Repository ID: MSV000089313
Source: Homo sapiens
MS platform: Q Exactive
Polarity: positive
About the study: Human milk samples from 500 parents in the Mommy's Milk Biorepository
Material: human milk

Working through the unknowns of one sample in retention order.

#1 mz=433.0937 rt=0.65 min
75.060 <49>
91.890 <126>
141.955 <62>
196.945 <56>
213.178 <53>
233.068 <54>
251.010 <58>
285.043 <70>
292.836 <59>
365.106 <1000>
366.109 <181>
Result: Tentative formulas, best first: C20H16F3N4O2S+ (64% of fragment height).

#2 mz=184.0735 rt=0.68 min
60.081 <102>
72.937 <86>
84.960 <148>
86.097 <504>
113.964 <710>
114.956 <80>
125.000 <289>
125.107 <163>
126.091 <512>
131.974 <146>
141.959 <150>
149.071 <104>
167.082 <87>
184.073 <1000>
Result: The ion is C5H15NO4P+. Some main peaks are unassigned, so the spectrum may be mixed.

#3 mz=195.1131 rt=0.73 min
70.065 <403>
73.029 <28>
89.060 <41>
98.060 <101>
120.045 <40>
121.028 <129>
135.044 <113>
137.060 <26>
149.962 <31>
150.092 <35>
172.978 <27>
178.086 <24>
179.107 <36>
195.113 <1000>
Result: Tentatively O=C1C2CCCN2C(=O)C2CCCN12 or a related isomer (C10H14N2O2, [M+H]+).
Peaks: 70.065: C4H8N+; 73.029: C3H5O2+; 98.060: C5H8NO+; 120.045: C7H6NO+; 121.028: C7H5O2+; 135.044: C8H7O2+; 137.060: C8H9O2+; 150.092: C9H12NO+; 178.086: C10H12NO2+; 195.113: C10H15N2O2+ precursor
Ranked candidates for C10H14N2O2 [M+H]+: O=C1C2CCCN2C(=O)C2CCCN12 0.56; C=CCC1NC(=O)C2CCCN2C1=O 0.03; none of these 0.41
